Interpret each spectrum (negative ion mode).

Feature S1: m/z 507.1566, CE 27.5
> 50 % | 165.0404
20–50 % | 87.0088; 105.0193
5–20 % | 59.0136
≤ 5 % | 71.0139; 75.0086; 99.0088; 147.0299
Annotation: Fragments with one fitting formula: 105.0193 C3H5O4-, 87.0088 C3H3O3-, 59.0136 C2H3O2-.

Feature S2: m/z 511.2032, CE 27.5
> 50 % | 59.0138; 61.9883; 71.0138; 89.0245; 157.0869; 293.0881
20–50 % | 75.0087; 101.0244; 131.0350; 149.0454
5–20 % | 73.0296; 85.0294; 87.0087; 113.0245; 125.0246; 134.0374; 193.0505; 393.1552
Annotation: Ion formula probably C21H35O14-. Confidence 0.85.
Peak formulas, by exact mass: 59.0138 C2H3O2- | 71.0138 C3H3O2- | 73.0296 C3H5O2- | 75.0087 C2H3O3- | 85.0294 C4H5O2- | 87.0087 C3H3O3- | 89.0245 C3H5O3- | 101.0244 C4H5O3- | 113.0245 C5H5O3- | 125.0246 C6H5O3- | 131.0350 C5H7O4- | 134.0374 C8H6O2-• | 149.0454 C5H9O5- | 157.0869 C8H13O3- | 193.0505 C10H9O4- | 293.0881 C11H17O9- | 393.1552 C20H25O8-

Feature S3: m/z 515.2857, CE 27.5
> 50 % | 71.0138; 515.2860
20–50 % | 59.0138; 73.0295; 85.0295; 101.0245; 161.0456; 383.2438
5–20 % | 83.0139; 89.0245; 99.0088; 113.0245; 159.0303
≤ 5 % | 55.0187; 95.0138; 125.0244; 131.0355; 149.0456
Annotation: C26H43O10-; most likely C26H44O10 as [M-H]-. No structure assigned. Confidence 0.81.
Peak formulas, by exact mass: 55.0187 C3H3O- | 59.0138 C2H3O2- | 71.0138 C3H3O2- | 73.0295 C3H5O2- | 83.0139 C4H3O2- | 85.0295 C4H5O2- | 89.0245 C3H5O3- | 95.0138 C5H3O2- | 99.0088 C4H3O3- | 101.0245 C4H5O3- | 113.0245 C5H5O3- | 125.0244 C6H5O3- | 131.0355 C5H7O4- | 149.0456 C5H9O5- | 159.0303 C6H7O5- | 161.0456 C6H9O5- | 383.2438 C21H35O6- | 515.2860 precursor
Ranked candidates for C26H44O10 [M-H]-: CC1CCC(C(C)(C)OC2OC(COC3OCC(O)C(O)C3O)C(O)C(O)C2O)CC2=C1CCC2C: 10% | something else: 90%

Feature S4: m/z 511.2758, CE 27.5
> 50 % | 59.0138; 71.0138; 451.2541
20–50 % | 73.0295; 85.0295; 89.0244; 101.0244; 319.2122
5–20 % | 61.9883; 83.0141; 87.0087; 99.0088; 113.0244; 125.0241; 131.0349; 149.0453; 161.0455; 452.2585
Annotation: Ion formula C23H43O12-; adduct and structure open. Confidence 1.00.
Peak formulas, by exact mass: 59.0138 C2H3O2- | 71.0138 C3H3O2- | 73.0295 C3H5O2- | 83.0141 C4H3O2- | 85.0295 C4H5O2- | 87.0087 C3H3O3- | 89.0244 C3H5O3- | 99.0088 C4H3O3- | 101.0244 C4H5O3- | 113.0244 C5H5O3- | 125.0241 C6H5O3- | 131.0349 C5H7O4- | 149.0453 C5H9O5- | 161.0455 C6H9O5-

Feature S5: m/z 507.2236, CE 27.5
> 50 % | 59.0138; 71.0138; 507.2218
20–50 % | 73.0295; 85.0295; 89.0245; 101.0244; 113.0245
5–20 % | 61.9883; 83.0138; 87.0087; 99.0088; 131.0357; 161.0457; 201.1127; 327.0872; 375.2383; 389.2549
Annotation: Fragments with one fitting formula: 131.0357 C5H7O4-, 113.0245 C5H5O3-, 101.0244 C4H5O3-, 99.0088 C4H3O3-, 89.0245 C3H5O3-, 87.0087 C3H3O3-, 85.0295 C4H5O2-, 83.0138 C4H3O2-, 73.0295 C3H5O2-, 71.0138 C3H3O2-, 59.0138 C2H3O2-. Possible markers: 113.0245 (hexuronic acid or hexose fragment), 89.0245 (lactate).

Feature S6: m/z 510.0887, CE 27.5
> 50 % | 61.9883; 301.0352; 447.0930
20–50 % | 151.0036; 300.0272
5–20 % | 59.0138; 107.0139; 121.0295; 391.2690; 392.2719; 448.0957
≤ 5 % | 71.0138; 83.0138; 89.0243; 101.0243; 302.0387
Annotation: Ion formula probably C21H20NO14-. Confidence 0.58.
Peak formulas, by exact mass: 59.0138 C2H3O2- | 71.0138 C3H3O2- | 121.0295 C7H5O2- | 301.0352 C15H9O7-

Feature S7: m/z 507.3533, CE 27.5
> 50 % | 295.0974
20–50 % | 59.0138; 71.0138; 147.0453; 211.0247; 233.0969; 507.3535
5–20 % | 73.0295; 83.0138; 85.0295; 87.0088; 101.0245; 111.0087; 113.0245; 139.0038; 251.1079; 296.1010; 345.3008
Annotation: Fragments with one fitting formula: 113.0245 C5H5O3-, 111.0087 C5H3O3-, 101.0245 C4H5O3-, 87.0088 C3H3O3-, 85.0295 C4H5O2-, 83.0138 C4H3O2-, 73.0295 C3H5O2-, 71.0138 C3H3O2-, 59.0138 C2H3O2-.

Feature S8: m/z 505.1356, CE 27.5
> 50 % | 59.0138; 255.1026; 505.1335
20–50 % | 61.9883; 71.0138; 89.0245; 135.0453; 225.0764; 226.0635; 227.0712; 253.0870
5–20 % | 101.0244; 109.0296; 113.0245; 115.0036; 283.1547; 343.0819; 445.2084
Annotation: Fragments with one fitting formula: 115.0036 C4H3O4-, 113.0245 C5H5O3-, 109.0296 C6H5O2-, 101.0244 C4H5O3-, 89.0245 C3H5O3-, 71.0138 C3H3O2-, 59.0138 C2H3O2-. Possible markers: 89.0245 (lactate).

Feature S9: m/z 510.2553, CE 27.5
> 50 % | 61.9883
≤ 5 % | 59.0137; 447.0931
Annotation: Candidate ion formulas, none certain: C26H42NO5P2- 0.11.

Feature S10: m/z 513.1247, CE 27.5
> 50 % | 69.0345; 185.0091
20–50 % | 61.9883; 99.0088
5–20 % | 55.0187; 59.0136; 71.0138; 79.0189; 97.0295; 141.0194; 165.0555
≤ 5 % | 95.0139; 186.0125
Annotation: Ion formula probably C22H25O14-. Confidence 0.75.
Peak formulas, by exact mass: 55.0187 C3H3O- | 59.0136 C2H3O2- | 69.0345 C4H5O- | 71.0138 C3H3O2- | 79.0189 C5H3O- | 97.0295 C5H5O2- | 99.0088 C4H3O3- | 141.0194 C6H5O4- | 165.0555 C9H9O3- | 185.0091 C7H5O6-

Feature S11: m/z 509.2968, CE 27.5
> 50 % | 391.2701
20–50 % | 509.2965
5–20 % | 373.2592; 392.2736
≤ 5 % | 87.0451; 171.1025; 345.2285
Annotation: Ion formula probably C24H45O11-. Confidence 0.51.
Peak formulas, by exact mass: 171.1025 C9H15O3- | 345.2285 C18H33O6- | 373.2592 C20H37O6- | 391.2701 C20H39O7- | 509.2965 precursor

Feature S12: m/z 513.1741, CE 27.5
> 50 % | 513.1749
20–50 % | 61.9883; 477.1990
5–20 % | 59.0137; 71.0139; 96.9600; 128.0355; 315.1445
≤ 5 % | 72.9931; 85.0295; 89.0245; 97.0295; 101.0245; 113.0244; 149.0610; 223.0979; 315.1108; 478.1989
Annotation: Losses from the precursor: HCl to 477.1990. Fragments with one fitting formula: 128.0355 C5H6NO3-, 113.0244 C5H5O3-, 101.0245 C4H5O3-, 97.0295 C5H5O2-, 89.0245 C3H5O3-, 85.0295 C4H5O2-, 72.9931 C2HO3-, 71.0139 C3H3O2-, 59.0137 C2H3O2-. Possible markers: 89.0245 (lactate).

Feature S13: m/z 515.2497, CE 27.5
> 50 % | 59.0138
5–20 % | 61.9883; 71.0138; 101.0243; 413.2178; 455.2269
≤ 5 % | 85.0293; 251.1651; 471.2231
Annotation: Ion formula probably C25H39O11-. Confidence 0.84.
Peak formulas, by exact mass: 59.0138 C2H3O2- | 71.0138 C3H3O2- | 101.0243 C4H5O3- | 251.1651 C15H23O3- | 413.2178 C21H33O8-

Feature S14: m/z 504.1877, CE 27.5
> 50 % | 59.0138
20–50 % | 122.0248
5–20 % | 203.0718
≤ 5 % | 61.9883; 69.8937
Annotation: Ion formula probably C25H30NO10-. Confidence 0.61.
Peak formulas, by exact mass: 59.0138 C2H3O2- | 122.0248 C6H4NO2- | 203.0718 C12H11O3-

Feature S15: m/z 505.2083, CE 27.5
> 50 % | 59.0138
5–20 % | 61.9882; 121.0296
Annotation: Ion formula probably C26H33O10-. Confidence 0.81.
Peak formulas, by exact mass: 59.0138 C2H3O2- | 121.0296 C7H5O2-

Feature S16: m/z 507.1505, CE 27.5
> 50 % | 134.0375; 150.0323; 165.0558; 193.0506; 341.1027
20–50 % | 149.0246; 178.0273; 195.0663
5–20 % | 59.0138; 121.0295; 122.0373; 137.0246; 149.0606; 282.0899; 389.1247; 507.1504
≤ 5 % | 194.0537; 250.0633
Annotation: C24H27O12-; most likely C24H28O12 as [M-H]-. No structure assigned. Confidence 0.85.
Peak formulas, by exact mass: 59.0138 C2H3O2- | 121.0295 C7H5O2- | 134.0375 C8H6O2-• | 137.0246 C7H5O3- | 149.0246 C8H5O3- | 149.0606 C9H9O2- | 150.0323 C8H6O3-• | 165.0558 C9H9O3- | 178.0273 C9H6O4-• | 193.0506 C10H9O4- | 195.0663 C10H11O4- | 282.0899 C17H14O4-• | 389.1247 C20H21O8- | 507.1504 precursor

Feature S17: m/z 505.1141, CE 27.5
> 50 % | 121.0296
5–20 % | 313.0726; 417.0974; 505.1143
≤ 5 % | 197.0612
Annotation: Ion formula probably C27H21O10-. Confidence 0.66.
Peak formulas, by exact mass: 121.0296 C7H5O2- | 313.0726 C17H13O6- | 505.1143 precursor

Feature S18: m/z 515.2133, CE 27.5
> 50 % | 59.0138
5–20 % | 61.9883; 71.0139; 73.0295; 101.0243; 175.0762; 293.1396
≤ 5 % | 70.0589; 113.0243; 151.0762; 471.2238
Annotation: C24H35O12-; most likely C24H36O12 as [M-H]-. No structure assigned. Confidence 0.83.
Peak formulas, by exact mass: 59.0138 C2H3O2- | 71.0139 C3H3O2- | 73.0295 C3H5O2- | 101.0243 C4H5O3- | 113.0243 C5H5O3- | 175.0762 C11H11O2- | 293.1396 C16H21O5- | 471.2238 C23H35O10- (CO2 lost)

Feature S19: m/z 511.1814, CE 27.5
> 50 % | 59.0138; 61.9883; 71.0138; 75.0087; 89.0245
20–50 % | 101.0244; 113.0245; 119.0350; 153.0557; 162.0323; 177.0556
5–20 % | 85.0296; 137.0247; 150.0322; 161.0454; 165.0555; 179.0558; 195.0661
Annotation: Ion formula probably C24H31O12-. Confidence 0.80.
Peak formulas, by exact mass: 59.0138 C2H3O2- | 71.0138 C3H3O2- | 75.0087 C2H3O3- | 85.0296 C4H5O2- | 89.0245 C3H5O3- | 101.0244 C4H5O3- | 113.0245 C5H5O3- | 119.0350 C4H7O4- | 137.0247 C7H5O3- | 150.0322 C8H6O3-• | 153.0557 C8H9O3- | 161.0454 C6H9O5- | 162.0323 C9H6O3-• | 165.0555 C9H9O3- | 177.0556 C10H9O3- | 179.0558 C6H11O6- | 195.0661 C10H11O4-

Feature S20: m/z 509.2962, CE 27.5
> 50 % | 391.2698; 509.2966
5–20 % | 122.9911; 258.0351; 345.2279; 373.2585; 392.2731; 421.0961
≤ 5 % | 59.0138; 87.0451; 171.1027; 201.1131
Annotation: Ion formula probably C24H45O11-. Confidence 0.51.
Peak formulas, by exact mass: 59.0138 C2H3O2- | 87.0451 C4H7O2- | 391.2698 C20H39O7- | 509.2966 precursor

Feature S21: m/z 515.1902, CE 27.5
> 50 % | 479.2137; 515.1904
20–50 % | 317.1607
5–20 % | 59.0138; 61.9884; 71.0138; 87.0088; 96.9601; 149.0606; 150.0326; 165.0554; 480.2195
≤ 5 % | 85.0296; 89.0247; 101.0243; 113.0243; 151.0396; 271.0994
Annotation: Losses from the precursor: HCl to 479.2137. Fragments with one fitting formula: 113.0243 C5H5O3-, 101.0243 C4H5O3-, 89.0247 C3H5O3-, 87.0088 C3H3O3-, 85.0296 C4H5O2-, 71.0138 C3H3O2-, 59.0138 C2H3O2-.

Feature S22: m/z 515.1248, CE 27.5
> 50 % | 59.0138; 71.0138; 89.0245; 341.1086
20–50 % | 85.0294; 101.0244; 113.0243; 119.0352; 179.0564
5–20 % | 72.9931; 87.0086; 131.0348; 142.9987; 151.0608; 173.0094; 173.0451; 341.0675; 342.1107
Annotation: C18H27O17-; most likely C18H28O17 as [M-H]-. No structure assigned. Confidence 0.92.
Peak formulas, by exact mass: 59.0138 C2H3O2- | 71.0138 C3H3O2- | 72.9931 C2HO3- | 85.0294 C4H5O2- | 87.0086 C3H3O3- | 89.0245 C3H5O3- | 101.0244 C4H5O3- | 113.0243 C5H5O3- | 119.0352 C4H7O4- | 131.0348 C5H7O4- | 142.9987 C5H3O5- | 151.0608 C5H11O5- | 173.0094 C6H5O6- | 173.0451 C7H9O5- | 179.0564 C6H11O6-

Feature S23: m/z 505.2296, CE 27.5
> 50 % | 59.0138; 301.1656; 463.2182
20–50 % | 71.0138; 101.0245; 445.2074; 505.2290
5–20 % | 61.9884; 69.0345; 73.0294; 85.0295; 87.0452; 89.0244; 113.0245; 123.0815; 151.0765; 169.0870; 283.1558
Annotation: Ion formula probably C23H37O12-. Confidence 0.83.
Peak formulas, by exact mass: 59.0138 C2H3O2- | 69.0345 C4H5O- | 71.0138 C3H3O2- | 73.0294 C3H5O2- | 85.0295 C4H5O2- | 87.0452 C4H7O2- | 89.0244 C3H5O3- | 101.0245 C4H5O3- | 113.0245 C5H5O3- | 123.0815 C8H11O- | 151.0765 C9H11O2- | 169.0870 C9H13O3- | 283.1558 C15H23O5- | 301.1656 C15H25O6- | 463.2182 C21H35O11- (C2H2O lost) | 505.2290 precursor

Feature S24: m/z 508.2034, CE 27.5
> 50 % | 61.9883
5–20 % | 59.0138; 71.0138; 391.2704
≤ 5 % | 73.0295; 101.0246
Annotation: Fragments with one fitting formula: 71.0138 C3H3O2-, 59.0138 C2H3O2-.

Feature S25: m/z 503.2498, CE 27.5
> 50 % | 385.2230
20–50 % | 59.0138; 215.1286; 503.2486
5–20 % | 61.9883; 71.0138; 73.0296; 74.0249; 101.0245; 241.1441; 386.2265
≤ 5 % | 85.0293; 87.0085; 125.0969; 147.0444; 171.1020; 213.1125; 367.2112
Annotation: Ion formula probably C24H39O11-. Confidence 0.83.
Peak formulas, by exact mass: 59.0138 C2H3O2- | 71.0138 C3H3O2- | 73.0296 C3H5O2- | 85.0293 C4H5O2- | 87.0085 C3H3O3- | 101.0245 C4H5O3- | 125.0969 C8H13O- | 215.1286 C11H19O4- | 385.2230 C20H33O7- | 503.2486 precursor
Ranked candidates for C24H40O11 [M-H]-: CC1=CC(=O)CC(C)(C)C1CCC(C)OC1OC(COC2OCC(O)C(O)C2O)C(O)C(O)C1O: 14% | something else: 86%

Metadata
Organism listed for the study: Euonymus alatus
Instrument: Q Exactive
Title: Reference metabolome of Euonymus alatus, several tissues, redundant spectra removed
